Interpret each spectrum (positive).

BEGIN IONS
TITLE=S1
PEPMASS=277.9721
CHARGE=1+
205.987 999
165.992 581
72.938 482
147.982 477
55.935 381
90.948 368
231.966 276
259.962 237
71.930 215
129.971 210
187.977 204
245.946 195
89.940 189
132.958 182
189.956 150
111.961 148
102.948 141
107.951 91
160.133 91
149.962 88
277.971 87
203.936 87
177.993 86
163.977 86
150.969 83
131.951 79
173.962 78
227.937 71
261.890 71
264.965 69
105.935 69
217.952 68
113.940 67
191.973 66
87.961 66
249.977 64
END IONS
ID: Reads as inorganic or metal-containing ion. RT = 130 s Energy setting: 40.

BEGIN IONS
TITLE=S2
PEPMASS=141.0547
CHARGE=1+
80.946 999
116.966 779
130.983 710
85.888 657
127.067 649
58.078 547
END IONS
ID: Best ion formula, uncertain: C7H9O3+. This ion alone may not settle the call. Some main peaks are unassigned, so the spectrum may be mixed. The spectrum may be mixed. RT = 129 s Energy setting: 40.

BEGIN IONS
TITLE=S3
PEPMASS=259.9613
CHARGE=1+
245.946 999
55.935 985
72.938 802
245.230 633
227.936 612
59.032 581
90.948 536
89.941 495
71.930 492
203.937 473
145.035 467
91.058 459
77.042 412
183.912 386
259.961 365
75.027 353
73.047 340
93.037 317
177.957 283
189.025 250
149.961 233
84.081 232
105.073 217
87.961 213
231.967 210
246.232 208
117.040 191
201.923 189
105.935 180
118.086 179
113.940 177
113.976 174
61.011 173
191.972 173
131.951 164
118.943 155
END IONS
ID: Likely iron adduct ion: FeC4H11NO6Cl+. The spectrum may be mixed. RT = 129 s Energy setting: 40.

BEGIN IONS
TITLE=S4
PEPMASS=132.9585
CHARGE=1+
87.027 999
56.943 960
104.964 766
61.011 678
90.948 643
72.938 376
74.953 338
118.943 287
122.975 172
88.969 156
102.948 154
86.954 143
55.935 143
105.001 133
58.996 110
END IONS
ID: Reads as inorganic or metal-containing ion. The spectrum may be mixed. RT = 129 s Energy setting: 40.

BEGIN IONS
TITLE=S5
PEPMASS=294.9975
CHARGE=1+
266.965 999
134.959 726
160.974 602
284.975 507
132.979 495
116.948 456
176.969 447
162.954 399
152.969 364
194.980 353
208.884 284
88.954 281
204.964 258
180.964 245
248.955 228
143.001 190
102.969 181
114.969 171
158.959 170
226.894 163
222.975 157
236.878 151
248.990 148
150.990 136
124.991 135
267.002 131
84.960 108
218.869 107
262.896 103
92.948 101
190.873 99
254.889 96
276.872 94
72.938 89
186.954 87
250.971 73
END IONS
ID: Reads as inorganic or metal-containing ion. The spectrum may be mixed. RT = 130 s Energy setting: 40.

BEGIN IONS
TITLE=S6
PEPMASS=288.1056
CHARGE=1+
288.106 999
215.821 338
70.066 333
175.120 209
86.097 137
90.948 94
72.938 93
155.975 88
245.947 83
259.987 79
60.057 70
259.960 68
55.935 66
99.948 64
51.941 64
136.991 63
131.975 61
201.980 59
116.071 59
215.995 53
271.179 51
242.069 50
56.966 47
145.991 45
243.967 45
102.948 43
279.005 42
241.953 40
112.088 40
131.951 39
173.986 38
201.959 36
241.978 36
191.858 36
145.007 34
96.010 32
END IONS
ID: Best ion formula, uncertain: C10H19NNaO7+. This ion alone may not settle the call. The spectrum may be mixed. RT = 128 s Energy setting: 40.

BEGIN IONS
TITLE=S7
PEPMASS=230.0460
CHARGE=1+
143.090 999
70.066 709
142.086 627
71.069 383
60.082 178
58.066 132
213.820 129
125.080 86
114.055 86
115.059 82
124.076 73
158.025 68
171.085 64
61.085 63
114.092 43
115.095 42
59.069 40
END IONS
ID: No confident formula. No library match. The spectrum may be mixed. RT = 128 s Energy setting: 40.

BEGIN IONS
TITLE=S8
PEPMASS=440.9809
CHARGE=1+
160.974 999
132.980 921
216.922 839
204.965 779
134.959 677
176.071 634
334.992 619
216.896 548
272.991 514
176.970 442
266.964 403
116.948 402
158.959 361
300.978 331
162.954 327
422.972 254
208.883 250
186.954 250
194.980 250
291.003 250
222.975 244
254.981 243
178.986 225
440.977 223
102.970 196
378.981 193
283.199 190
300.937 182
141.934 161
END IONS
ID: Reads as inorganic or metal-containing ion. RT = 127 s Energy setting: 40.

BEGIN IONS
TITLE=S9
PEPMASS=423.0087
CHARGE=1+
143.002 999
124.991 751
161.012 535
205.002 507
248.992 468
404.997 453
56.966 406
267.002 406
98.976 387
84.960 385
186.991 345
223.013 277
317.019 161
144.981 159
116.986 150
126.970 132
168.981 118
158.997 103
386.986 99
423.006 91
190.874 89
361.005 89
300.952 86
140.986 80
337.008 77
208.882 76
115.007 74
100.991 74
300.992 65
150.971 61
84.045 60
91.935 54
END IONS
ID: Likely calcium adduct ion: CaC13H14NO11Na+. RT = 129 s Energy setting: 40.

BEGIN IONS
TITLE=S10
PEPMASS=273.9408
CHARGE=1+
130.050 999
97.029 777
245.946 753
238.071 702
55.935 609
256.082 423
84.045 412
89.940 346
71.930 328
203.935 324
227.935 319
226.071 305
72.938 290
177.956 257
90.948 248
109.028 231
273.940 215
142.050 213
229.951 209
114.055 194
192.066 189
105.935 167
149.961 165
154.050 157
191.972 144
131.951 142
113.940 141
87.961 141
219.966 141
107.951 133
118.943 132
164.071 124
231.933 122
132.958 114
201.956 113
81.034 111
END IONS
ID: Reads as inorganic or metal-containing ion. The spectrum may be mixed. RT = 130 s Energy setting: 40.

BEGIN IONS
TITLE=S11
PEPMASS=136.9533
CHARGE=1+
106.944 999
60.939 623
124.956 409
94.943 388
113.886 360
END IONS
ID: Reads as inorganic or metal-containing ion. The spectrum may be mixed. RT = 129 s Energy setting: 40.

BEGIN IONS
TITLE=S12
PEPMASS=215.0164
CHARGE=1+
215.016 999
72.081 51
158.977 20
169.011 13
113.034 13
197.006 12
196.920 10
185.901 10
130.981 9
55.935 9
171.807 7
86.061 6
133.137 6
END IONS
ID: Composition C6H8NaO7+; not identified further. RT = 128 s Energy setting: 40.

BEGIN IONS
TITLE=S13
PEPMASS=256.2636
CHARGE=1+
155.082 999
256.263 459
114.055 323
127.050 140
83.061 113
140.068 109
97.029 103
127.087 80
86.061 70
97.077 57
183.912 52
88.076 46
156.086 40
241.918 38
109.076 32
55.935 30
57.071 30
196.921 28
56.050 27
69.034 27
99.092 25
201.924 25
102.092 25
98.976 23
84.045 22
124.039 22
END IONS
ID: Best ion formula, uncertain: C16H34NO+. This scan alone may not settle the call. Some main peaks are unassigned, so the spectrum may be mixed. The spectrum may be mixed. RT = 130 s Energy setting: 40.

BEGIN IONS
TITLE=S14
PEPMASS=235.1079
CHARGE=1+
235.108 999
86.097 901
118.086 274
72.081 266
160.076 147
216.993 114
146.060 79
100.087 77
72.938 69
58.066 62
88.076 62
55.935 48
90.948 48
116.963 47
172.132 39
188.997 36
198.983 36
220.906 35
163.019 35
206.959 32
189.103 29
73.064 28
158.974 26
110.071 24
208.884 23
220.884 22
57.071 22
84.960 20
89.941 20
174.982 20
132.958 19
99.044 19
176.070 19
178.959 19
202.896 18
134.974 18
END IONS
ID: Best ion formula, uncertain: C12H15N2O3+. The spectrum may be mixed. RT = 130 s Energy setting: 40.

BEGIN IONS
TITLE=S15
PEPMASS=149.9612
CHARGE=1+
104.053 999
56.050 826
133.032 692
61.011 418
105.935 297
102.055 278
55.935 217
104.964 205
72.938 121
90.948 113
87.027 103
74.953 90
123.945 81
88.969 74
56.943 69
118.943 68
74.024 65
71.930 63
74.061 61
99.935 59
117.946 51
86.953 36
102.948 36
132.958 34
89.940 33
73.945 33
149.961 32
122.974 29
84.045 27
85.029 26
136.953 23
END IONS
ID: Reads as inorganic or metal-containing ion. The spectrum may be mixed. RT = 128 s Energy setting: 40.

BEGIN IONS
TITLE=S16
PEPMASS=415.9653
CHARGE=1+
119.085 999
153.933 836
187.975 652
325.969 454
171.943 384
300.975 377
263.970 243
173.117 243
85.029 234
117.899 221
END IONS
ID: Reads as inorganic or metal-containing ion. RT = 130 s Energy setting: 40.

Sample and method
Species: Triticum aestivum
Acquired on: Thermo Q Exactive HF-X Orbitrap
Material: grain
Extract: 80% methanol
Strain: Zhoumai 22
Method: positive polarity, C18
Sample: sample source: wheat grains; cultivar: ZM22
Dataset: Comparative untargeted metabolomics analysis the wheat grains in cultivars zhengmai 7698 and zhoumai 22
